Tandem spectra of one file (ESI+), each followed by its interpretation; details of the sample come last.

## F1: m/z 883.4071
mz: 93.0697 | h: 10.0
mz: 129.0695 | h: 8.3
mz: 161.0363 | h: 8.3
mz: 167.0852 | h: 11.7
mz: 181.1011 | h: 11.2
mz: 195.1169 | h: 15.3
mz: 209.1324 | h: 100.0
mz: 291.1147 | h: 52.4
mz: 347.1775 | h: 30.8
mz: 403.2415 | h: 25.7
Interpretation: Small ions: 129.0695 C10H9+, 93.0697 C7H9+. tR 5.2 min.

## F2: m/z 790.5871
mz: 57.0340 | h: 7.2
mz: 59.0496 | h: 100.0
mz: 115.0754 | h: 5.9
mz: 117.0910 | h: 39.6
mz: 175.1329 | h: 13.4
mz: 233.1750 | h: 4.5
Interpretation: [M+NH4]+ of C39H80O14, probably CC(O)COC(C)COC(C)COC(C)COC(C)COC(C)COC(C)COC(C)COC(C)COC(C)COC(C)COC(C)COC(C)CO. Class: Organooxygen compounds. tR 5.2 min.
Possible structures for C39H80O14 [M+NH4]+ (probability): 77% CC(O)COC(C)COC(C)COC(C)COC(C)COC(C)COC(C)COC(C)COC(C)COC(C)COC(C)COC(C)COC(C)CO; 23% other
Fragment ions: 57.0340 = C3H5O+; 59.0496 = C3H7O+; 115.0754 = C6H11O2+; 117.0910 = C6H13O2+; 175.1329 = C9H19O3+; 233.1750 = C12H25O4+

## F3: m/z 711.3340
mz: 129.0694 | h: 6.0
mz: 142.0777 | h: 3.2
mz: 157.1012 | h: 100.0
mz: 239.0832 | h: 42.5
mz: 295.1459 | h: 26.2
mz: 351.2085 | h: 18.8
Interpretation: Small ions: 157.1012 C12H13+, 129.0694 C10H9+. tR 5.0 min.

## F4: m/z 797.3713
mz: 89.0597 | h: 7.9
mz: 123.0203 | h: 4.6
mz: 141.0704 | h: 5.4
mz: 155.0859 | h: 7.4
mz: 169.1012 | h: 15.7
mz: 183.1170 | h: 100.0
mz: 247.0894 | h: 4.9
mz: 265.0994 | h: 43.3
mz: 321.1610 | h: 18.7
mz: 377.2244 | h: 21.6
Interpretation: Small ions: 169.1012 C13H13+, 155.0859 C12H11+, 89.0597 C4H9O2+. tR 5.1 min.

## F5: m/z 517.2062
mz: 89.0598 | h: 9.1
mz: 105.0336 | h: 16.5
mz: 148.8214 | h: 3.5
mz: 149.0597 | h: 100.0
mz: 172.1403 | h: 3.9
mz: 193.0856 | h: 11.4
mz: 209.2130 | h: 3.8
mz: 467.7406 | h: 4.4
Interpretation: Tentative composition C27H33O10+. Class: Benzene and substituted derivatives. tR 5.2 min.
Possible structures for C27H32O10 [M+H]+ (probability): 15% O=C(CCCC(=O)OCCOCCOC(=O)c1ccccc1)OCCOCCOC(=O)c1ccccc1 (in silico); 3% CC(C)(C(=O)OCCOCCOC(=O)c1ccccc1)C(=O)OCCOCCOC(=O)c1ccccc1 (in silico); 82% other
Fragment ions: 89.0598 = C4H9O2+; 105.0336 = C7H5O+; 149.0597 = C9H9O2+; 193.0856 = C11H13O3+

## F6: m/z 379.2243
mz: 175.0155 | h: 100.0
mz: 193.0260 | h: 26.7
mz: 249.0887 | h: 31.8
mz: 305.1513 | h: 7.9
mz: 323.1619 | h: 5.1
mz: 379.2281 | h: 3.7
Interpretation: Candidate ion formulas, none certain: C18H36O6P+ 0.69; C23H32NaO3+ 0.12. If right, neutral C18H35O6P, [M+H]+. If C18H36O6P+: main product ions: 323.1619 C14H28O6P+, 305.1513 C14H26O5P+, 249.0887 C10H18O5P+, 193.0260 C6H10O5P+, 175.0155 C6H8O4P+. tR 5.1 min.

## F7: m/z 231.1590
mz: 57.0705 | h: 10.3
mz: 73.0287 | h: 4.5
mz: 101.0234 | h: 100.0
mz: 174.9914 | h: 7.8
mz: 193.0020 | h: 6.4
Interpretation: [M+H]+ of C12H22O4; best candidate, uncertain: Dibutyl succinate, CCCCOC(=O)CCC(=O)OCCCC. Class: Fatty Acyls. tR 5.1 min.
Possible structures for C12H22O4 [M+H]+ (probability): 59% Dibutyl succinate, CCCCOC(=O)CCC(=O)OCCCC; 4% bis(2-methylpropyl) 2-methylpropanedioate, CC(C)COC(=O)C(C)C(=O)OCC(C)C; 37% other
Fragment ions: 57.0705 = C4H9+ loss of C8H14O4; 73.0287 = C3H5O2+ loss of C9H18O2; 101.0234 = C4H5O3+ loss of C8H18O

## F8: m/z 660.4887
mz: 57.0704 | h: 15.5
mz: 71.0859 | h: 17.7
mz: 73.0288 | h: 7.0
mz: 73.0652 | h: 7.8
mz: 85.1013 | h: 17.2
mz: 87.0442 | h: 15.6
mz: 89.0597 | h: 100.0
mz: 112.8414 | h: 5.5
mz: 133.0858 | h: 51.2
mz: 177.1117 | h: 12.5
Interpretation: Tentatively CCCCCCCCCCOCCOCCOCCOCCOCCOCCOCCOCCOCCOCCOCCO or a related isomer (C32H66O12, [M+NH4]+). Class: Organooxygen compounds. tR 5.3 min.
Possible structures for C32H66O12 [M+NH4]+ (probability): 61% CCCCCCCCCCOCCOCCOCCOCCOCCOCCOCCOCCOCCOCCOCCO; 39% other
Fragment ions: 57.0704 = C4H9+; 71.0859 = C5H11+; 73.0288 = C3H5O2+; 73.0652 = C4H9O+; 85.1013 = C6H13+; 87.0442 = C4H7O2+; 89.0597 = C4H9O2+; 133.0858 = C6H13O3+; 177.1117 = C8H17O4+

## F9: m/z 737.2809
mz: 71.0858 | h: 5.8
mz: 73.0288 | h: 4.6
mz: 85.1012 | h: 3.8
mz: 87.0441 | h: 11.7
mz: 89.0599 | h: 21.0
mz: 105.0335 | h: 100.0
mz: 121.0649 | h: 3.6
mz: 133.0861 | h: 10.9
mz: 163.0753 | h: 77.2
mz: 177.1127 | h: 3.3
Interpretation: Candidate ion formulas, none certain: C39H45O14+ 0.60. If right, neutral C39H44O14, [M+H]+. If C39H45O14+: peaks explained: 163.0753 C10H11O2+, 133.0861 C6H13O3+, 105.0335 C7H5O+, 89.0599 C4H9O2+, 87.0441 C4H7O2+, 73.0288 C3H5O2+, 71.0858 C5H11+. tR 5.4 min.

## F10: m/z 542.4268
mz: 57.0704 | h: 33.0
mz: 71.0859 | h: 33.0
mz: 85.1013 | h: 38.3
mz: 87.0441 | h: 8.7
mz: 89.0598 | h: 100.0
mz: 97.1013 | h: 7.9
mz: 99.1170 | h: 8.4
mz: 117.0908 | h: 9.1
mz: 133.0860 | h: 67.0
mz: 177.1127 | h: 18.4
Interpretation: Tentatively CCCCCCCCCCCOCCOCCOCCOCCOCCOCCOCCOCCO or a related isomer (C27H56O9, [M+NH4]+). Class: Organooxygen compounds. tR 5.4 min.
Possible structures for C27H56O9 [M+NH4]+ (probability): 60% CCCCCCCCCCCOCCOCCOCCOCCOCCOCCOCCOCCO; 40% other
Fragment ions: 57.0704 = C4H9+; 71.0859 = C5H11+; 85.1013 = C6H13+; 87.0441 = C4H7O2+; 89.0598 = C4H9O2+; 97.1013 = C7H13+; 99.1170 = C7H15+; 117.0908 = C6H13O2+; 133.0860 = C6H13O3+; 177.1127 = C8H17O4+

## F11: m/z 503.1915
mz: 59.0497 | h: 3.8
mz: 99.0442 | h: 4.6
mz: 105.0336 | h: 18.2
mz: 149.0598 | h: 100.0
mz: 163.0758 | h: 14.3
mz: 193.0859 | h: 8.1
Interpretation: Tentative composition C26H31O10+. Class: Benzene and substituted derivatives. tR 5.0 min.
Fragment ions: 99.0442 = C5H7O2+; 105.0336 = C7H5O+; 149.0598 = C9H9O2+; 163.0758 = C10H11O2+; 193.0859 = C11H13O3+

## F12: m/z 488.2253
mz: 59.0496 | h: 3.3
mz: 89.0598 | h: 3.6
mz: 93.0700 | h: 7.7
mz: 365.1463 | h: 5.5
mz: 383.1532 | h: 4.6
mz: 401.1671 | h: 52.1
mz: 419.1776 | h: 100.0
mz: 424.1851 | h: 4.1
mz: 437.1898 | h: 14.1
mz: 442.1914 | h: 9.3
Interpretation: Small ions: 93.0700 C7H9+. Candidate ion formulas, none certain: C19H39NO11P+ 0.16. tR 5.3 min.

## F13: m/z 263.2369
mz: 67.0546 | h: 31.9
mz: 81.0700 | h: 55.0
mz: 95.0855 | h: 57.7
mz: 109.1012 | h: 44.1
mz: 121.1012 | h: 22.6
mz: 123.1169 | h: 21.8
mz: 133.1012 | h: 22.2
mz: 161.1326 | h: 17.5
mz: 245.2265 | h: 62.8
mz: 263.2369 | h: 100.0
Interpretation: Composition C18H31O+; not identified further. Class: Fatty Acyls. tR 5.3 min.
Fragment ions: 67.0546 = C5H7+ loss of C13H24O; 81.0700 = C6H9+ loss of C12H22O; 95.0855 = C7H11+ loss of C11H20O; 109.1012 = C8H13+ loss of C10H18O; 121.1012 = C9H13+ loss of C9H18O; 123.1169 = C9H15+ loss of C9H16O; 133.1012 = C10H13+ loss of C8H18O; 161.1326 = C12H17+ loss of C6H14O; 245.2265 = C18H29+ loss of H2O; 263.2369 = precursor

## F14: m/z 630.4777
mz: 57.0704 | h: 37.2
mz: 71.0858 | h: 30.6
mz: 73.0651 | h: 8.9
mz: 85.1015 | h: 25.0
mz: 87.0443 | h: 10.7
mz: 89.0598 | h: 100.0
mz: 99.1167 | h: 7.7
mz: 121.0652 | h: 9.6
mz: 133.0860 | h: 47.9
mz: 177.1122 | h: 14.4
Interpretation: Tentatively CCCCCCCCCCCOCCOCCOCCOCCOCCOCCOCCOCCOCCOCCO or a related isomer (C31H64O11, [M+NH4]+). Class: Organooxygen compounds. tR 5.4 min.
Possible structures for C31H64O11 [M+NH4]+ (probability): 61% CCCCCCCCCCCOCCOCCOCCOCCOCCOCCOCCOCCOCCOCCO; 39% other
Fragment ions: 57.0704 = C4H9+; 71.0858 = C5H11+; 73.0651 = C4H9O+; 85.1015 = C6H13+; 87.0443 = C4H7O2+; 89.0598 = C4H9O2+; 99.1167 = C7H15+; 121.0652 = C8H9O+; 133.0860 = C6H13O3+; 177.1122 = C8H17O4+

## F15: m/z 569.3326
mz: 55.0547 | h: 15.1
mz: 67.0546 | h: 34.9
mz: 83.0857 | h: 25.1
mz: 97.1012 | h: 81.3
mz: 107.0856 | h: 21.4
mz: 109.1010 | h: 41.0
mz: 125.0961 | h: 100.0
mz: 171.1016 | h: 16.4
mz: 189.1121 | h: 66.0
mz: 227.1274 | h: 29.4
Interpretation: Candidate ion formulas, none certain: C30H49O10+ 0.59. If C30H49O10+: fragments: 227.1274 C12H19O4+, 189.1121 C9H17O4+, 171.1016 C9H15O3+, 125.0961 C8H13O+, 109.1010 C8H13+, 107.0856 C8H11+, 97.1012 C7H13+, 83.0857 C6H11+, 67.0546 C5H7+, 55.0547 C4H7+. tR 5.0 min.

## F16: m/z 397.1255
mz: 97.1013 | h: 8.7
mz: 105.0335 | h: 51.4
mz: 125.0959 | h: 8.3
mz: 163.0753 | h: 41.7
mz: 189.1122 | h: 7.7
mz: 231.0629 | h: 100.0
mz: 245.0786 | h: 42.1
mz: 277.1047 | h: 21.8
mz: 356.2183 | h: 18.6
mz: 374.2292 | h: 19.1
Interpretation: Tentative composition C20H22NaO7+. tR 5.0 min.
Fragment ions: 97.1013 = C7H13+; 105.0335 = C7H5O+; 125.0959 = C8H13O+; 163.0753 = C10H11O2+; 189.1122 = C9H17O4+; 231.0629 = C11H12NaO4+ loss of C9H10O3; 245.0786 = C12H14NaO4+ loss of C8H8O3; 277.1047 = C13H18NaO5+ loss of C7H4O2

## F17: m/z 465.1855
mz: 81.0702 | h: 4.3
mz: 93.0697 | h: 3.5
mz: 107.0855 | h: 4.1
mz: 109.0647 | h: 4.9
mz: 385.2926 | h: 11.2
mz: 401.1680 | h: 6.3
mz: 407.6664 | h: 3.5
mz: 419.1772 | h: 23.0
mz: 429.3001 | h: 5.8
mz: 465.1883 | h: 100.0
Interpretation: Small ions: 109.0647 C7H9O+, 107.0855 C8H11+, 93.0697 C7H9+, 81.0702 C6H9+. tR 5.1 min.

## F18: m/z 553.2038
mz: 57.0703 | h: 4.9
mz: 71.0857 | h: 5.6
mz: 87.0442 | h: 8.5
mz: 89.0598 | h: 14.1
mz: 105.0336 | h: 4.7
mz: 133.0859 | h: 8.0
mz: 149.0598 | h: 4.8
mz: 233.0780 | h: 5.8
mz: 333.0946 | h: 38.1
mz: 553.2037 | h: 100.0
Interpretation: Likely formula C28H34O10 ([M+Na]+, ion C28H34NaO10+). Class: Benzene and substituted derivatives. This ion alone may not settle the call. tR 5.4 min.
Fragment ions: 57.0703 = C4H9+; 71.0857 = C5H11+; 87.0442 = C4H7O2+; 89.0598 = C4H9O2+; 105.0336 = C7H5O+; 133.0859 = C6H13O3+; 149.0598 = C9H9O2+; 233.0780 = C11H14NaO4+; 333.0946 = C15H18NaO7+; 553.2037 = precursor

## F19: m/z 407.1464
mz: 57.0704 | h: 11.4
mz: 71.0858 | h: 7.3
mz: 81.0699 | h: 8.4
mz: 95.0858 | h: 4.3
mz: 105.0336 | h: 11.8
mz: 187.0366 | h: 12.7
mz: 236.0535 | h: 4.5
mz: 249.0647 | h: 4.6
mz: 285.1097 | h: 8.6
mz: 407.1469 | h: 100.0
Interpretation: Tentative composition C22H24NaO6+. tR 5.1 min.
Possible structures for C22H24O6 [M+Na]+ (probability): 10% [2-(acetyloxymethyl)-2-(benzoyloxymethyl)butyl] benzoate, CCC(COC(C)=O)(COC(=O)c1ccccc1)COC(=O)c1ccccc1; 90% other
Fragment ions: 57.0704 = C4H9+; 71.0858 = C5H11+; 81.0699 = C6H9+; 95.0858 = C7H11+; 105.0336 = C7H5O+; 187.0366 = C9H8NaO3+; 285.1097 = C15H18NaO4+ loss of C7H6O2; 407.1469 = precursor

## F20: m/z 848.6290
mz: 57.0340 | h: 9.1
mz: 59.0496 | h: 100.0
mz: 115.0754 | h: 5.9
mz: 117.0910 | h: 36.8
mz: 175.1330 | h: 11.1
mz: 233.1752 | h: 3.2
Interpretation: [M+NH4]+ of C42H86O15, probably CC(O)COC(C)COC(C)COC(C)COC(C)COC(C)COC(C)COC(C)COC(C)COC(C)COC(C)COC(C)COC(C)COC(C)CO. Class: Organooxygen compounds. tR 5.4 min.
Possible structures for C42H86O15 [M+NH4]+ (probability): 78% CC(O)COC(C)COC(C)COC(C)COC(C)COC(C)COC(C)COC(C)COC(C)COC(C)COC(C)COC(C)COC(C)COC(C)CO; 22% other
Fragment ions: 57.0340 = C3H5O+; 59.0496 = C3H7O+; 115.0754 = C6H11O2+; 117.0910 = C6H13O2+; 175.1330 = C9H19O3+

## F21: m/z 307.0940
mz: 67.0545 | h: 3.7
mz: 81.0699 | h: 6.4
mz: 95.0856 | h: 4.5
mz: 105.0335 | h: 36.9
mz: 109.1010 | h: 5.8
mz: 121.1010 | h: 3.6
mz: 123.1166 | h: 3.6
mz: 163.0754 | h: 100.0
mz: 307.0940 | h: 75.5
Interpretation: Likely formula C17H16O4 ([M+Na]+, ion C17H16NaO4+). tR 5.2 min.
Possible structures for C17H16O4 [M+Na]+ (probability): 47% CC(COC(=O)c1ccccc1)OC(=O)c1ccccc1; 14% 3-benzoyloxypropyl benzoate, O=C(OCCCOC(=O)c1ccccc1)c1ccccc1; 39% other
Fragment ions: 81.0699 = C6H9+; 95.0856 = C7H11+; 105.0335 = C7H5O+; 163.0754 = C10H11O2+ loss of C7H5NaO2; 307.0940 = precursor

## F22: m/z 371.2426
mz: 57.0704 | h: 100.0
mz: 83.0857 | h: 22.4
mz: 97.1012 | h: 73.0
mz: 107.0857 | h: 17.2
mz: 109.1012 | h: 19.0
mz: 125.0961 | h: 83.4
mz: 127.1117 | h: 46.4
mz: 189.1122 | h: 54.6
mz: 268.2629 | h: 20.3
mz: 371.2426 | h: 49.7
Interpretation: Tentative composition C20H35O6+. tR 5.0 min.
Fragment ions: 57.0704 = C4H9+; 83.0857 = C6H11+; 97.1012 = C7H13+; 107.0857 = C8H11+; 109.1012 = C8H13+; 125.0961 = C8H13O+; 127.1117 = C8H15O+; 189.1122 = C9H17O4+ loss of C11H18O2; 371.2426 = precursor

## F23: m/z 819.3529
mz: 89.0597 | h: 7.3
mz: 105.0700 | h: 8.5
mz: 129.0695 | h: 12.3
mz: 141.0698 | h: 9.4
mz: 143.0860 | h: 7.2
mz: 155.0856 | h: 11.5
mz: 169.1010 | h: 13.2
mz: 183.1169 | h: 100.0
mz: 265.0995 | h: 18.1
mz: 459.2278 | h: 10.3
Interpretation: Small ions: 169.1010 C13H13+, 155.0856 C12H11+, 143.0860 C11H11+, 141.0698 C11H9+, 129.0695 C10H9+, 105.0700 C8H9+, 89.0597 C4H9O2+. tR 5.1 min.

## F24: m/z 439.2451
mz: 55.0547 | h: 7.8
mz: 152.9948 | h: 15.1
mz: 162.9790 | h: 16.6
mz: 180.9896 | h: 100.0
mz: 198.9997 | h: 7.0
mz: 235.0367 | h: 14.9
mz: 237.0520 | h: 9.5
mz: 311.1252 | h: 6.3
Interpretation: Likely formula C20H39O8P ([M+H]+, ion C20H40O8P+). tR 5.1 min.
Possible structures for C20H39O8P [M+H]+ (probability): 12% CCCCOC(=O)C(CC(=O)OCCCCO)P(=O)(OCCCC)OCCCC (in silico); 3% CCCCOC(=O)C(CC(=O)OCC(O)CC)P(=O)(OCCCC)OCCCC (in silico); 85% other
Fragment ions: 55.0547 = C4H7+; 152.9948 = C3H6O5P+; 162.9790 = C4H4O5P+; 180.9896 = C4H6O6P+; 198.9997 = C4H8O7P+; 235.0367 = C8H12O6P+; 237.0520 = C8H14O6P+; 311.1252 = C12H24O7P+ loss of C8H16O

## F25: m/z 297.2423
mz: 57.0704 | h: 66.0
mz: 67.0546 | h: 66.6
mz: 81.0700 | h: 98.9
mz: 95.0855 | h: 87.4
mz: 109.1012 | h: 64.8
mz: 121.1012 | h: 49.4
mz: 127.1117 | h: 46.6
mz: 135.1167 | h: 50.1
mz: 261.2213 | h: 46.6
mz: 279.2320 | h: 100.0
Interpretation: Tentatively the lipid FA 18:1;O2 (C18H34O4, [M+H-H2O]+). tR 5.0 min.
Fragment ions: 57.0704 = C4H9+; 67.0546 = C5H7+; 81.0700 = C6H9+; 95.0855 = C7H11+; 109.1012 = C8H13+ loss of C10H20O3; 121.1012 = C9H13+ loss of C9H20O3; 127.1117 = C8H15O+ loss of C10H18O2; 135.1167 = C10H15+ loss of C8H18O3; 261.2213 = C18H29O+ loss of 2 H2O; 279.2320 = C18H31O2+ loss of H2O

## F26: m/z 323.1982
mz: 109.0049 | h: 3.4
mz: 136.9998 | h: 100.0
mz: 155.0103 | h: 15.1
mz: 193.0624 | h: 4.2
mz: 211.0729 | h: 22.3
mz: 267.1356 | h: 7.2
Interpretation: [M+H]+ of C15H31O5P, probably butyl 3-dibutoxyphosphorylpropanoate, CCCCOC(=O)CCP(=O)(OCCCC)OCCCC. Class: Organic phosphonic acids and derivatives. tR 5.2 min.
Possible structures for C15H31O5P [M+H]+ (probability): 73% butyl 3-dibutoxyphosphorylpropanoate, CCCCOC(=O)CCP(=O)(OCCCC)OCCCC; 27% other
Fragment ions: 136.9998 = C3H6O4P+ loss of C12H26O; 155.0103 = C3H8O5P+ loss of C12H24; 193.0624 = C7H14O4P+ loss of C8H18O; 211.0729 = C7H16O5P+ loss of C8H16; 267.1356 = C11H24O5P+ loss of C4H8

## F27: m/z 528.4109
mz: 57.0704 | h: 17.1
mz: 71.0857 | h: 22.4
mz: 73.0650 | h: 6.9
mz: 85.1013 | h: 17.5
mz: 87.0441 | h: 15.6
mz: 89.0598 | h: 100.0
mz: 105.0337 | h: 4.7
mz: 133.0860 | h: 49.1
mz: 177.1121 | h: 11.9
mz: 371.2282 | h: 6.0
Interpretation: [M+NH4]+ of C26H54O9; probably CCCCCCCCCCOCCOCCOCCOCCOCCOCCOCCOCCO or a near isomer. Class: Organooxygen compounds. tR 5.3 min.
Possible structures for C26H54O9 [M+NH4]+ (probability): 70% CCCCCCCCCCOCCOCCOCCOCCOCCOCCOCCOCCO; 30% other
Fragment ions: 57.0704 = C4H9+; 71.0857 = C5H11+; 73.0650 = C4H9O+; 85.1013 = C6H13+; 87.0441 = C4H7O2+; 89.0598 = C4H9O2+; 105.0337 = C7H5O+; 133.0860 = C6H13O3+; 177.1121 = C8H17O4+; 371.2282 = C16H35O9+ loss of C10H23N

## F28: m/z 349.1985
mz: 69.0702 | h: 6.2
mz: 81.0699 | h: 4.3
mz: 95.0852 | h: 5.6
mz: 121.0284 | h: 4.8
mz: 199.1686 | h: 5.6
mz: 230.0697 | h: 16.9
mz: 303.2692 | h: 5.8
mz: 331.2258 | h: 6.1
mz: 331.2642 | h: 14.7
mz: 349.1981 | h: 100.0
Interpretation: Tentative composition C18H30NaO5+. This ion alone may not settle the call. tR 5.0 min.

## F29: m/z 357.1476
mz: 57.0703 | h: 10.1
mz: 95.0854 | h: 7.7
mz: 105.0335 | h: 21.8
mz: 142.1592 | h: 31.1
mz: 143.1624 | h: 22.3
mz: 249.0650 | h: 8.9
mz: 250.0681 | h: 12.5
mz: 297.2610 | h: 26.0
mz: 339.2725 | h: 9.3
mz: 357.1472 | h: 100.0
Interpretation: Small ions: 142.1592 C9H20N+, 95.0854 C7H11+, 57.0703 C4H9+. tR 5.1 min.

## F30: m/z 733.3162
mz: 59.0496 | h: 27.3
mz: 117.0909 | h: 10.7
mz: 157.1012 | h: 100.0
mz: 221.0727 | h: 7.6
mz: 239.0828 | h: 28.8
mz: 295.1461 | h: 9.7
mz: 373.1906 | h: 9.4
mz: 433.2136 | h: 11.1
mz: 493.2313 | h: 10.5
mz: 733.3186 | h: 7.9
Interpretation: Small ions: 157.1012 C12H13+, 117.0909 C6H13O2+, 59.0496 C3H7O+. tR 5.0 min.

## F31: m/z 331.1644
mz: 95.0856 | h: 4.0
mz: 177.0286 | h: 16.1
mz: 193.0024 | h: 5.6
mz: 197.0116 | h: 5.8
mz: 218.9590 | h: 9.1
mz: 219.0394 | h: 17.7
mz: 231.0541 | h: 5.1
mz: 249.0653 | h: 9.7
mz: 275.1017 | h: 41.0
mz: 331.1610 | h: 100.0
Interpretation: Precursor loses C4H8 to 275.1017. Small ions: 95.0856 C7H11+. Candidate ion formulas, none certain: C14H29NaO5P+ 0.10. tR 5.0 min.

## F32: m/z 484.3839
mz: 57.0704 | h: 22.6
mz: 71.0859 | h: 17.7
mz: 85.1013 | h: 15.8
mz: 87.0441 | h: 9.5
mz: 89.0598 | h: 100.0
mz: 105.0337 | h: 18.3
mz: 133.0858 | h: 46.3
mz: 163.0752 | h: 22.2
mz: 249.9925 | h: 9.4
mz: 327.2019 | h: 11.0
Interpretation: Tentatively CCCCCCCCCCOCCOCCOCCOCCOCCOCCOCCO or a related isomer (C24H50O8, [M+NH4]+). Class: Organooxygen compounds. tR 5.3 min.
Possible structures for C24H50O8 [M+NH4]+ (probability): 64% CCCCCCCCCCOCCOCCOCCOCCOCCOCCOCCO; 36% other
Fragment ions: 57.0704 = C4H9+; 71.0859 = C5H11+; 85.1013 = C6H13+; 87.0441 = C4H7O2+; 89.0598 = C4H9O2+; 105.0337 = C7H5O+; 133.0858 = C6H13O3+; 163.0752 = C10H11O2+; 327.2019 = C14H31O8+ loss of C10H23N

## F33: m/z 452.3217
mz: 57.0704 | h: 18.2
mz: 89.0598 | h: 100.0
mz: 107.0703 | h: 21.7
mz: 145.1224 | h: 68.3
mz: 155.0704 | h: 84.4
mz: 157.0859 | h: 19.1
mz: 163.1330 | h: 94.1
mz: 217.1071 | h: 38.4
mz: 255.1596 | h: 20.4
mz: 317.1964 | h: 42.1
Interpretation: [M+NH4]+ of C22H42O8, probably Bis[2-(2-butoxyethoxy)ethyl] hexandioate, CCCCOCCOCCOC(=O)CCCCC(=O)OCCOCCOCCCC. tR 5.3 min.
Possible structures for C22H42O8 [M+NH4]+ (probability): 71% Bis[2-(2-butoxyethoxy)ethyl] hexandioate, CCCCOCCOCCOC(=O)CCCCC(=O)OCCOCCOCCCC; 3% bis[2-(2-butoxyethoxy)ethyl] 2-propylpropanedioate, CCCCOCCOCCOC(=O)C(CCC)C(=O)OCCOCCOCCCC; 26% other
Fragment ions: 57.0704 = C4H9+ (piece *CCCC); 89.0598 = C4H9O2+; 107.0703 = C4H11O3+; 145.1224 = C8H17O2+ (piece *CCOCCOCCCC); 155.0704 = C8H11O3+; 157.0859 = C8H13O3+; 163.1330 = C8H19O3+ (piece *OCCOCCOCCCC); 217.1071 = C10H17O5+

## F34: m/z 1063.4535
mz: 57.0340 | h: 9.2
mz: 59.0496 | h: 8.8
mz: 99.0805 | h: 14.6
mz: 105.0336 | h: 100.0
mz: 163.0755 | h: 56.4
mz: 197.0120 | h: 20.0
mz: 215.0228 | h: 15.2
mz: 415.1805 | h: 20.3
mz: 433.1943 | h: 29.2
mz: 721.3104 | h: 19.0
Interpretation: Small ions: 99.0805 C6H11O+, 59.0496 C3H7O+, 57.0340 C3H5O+. tR 5.4 min.

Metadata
Organism: Homo sapiens
Instrument: Q Exactive
Method: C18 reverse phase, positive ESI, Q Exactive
Clinical group: Staphylococcus aureus device infection
Extract: ethanol-water (1:1)
Treatment: bacteriophage therapy with antibiotics
Time: day 35
Material: nasal cavity swab
Dataset: Bacteriophage
Keywords: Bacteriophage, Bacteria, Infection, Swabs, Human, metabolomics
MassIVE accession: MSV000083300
